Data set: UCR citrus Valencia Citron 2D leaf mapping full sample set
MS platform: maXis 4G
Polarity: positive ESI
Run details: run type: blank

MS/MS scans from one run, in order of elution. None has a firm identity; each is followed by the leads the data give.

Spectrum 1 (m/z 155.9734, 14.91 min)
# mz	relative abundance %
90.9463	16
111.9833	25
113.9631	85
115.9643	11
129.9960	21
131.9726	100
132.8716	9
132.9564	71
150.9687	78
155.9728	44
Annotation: Reads as inorganic or metal-containing ion.

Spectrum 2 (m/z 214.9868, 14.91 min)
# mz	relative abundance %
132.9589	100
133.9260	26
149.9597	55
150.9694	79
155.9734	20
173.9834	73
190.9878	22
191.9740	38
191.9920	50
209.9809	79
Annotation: Reads as inorganic or metal-containing ion. This scan alone may not settle the call.

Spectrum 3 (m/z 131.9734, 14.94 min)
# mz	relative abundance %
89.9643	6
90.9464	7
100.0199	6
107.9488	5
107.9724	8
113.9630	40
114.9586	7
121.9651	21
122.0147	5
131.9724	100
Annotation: Probably not a sample metabolite as such: iron adduct ion, FeC2H6NO2+. This scan alone may not settle the call.

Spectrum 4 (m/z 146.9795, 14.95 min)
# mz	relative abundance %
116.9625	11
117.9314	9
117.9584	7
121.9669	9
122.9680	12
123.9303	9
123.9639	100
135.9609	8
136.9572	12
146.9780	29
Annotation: Reads as inorganic or metal-containing ion.
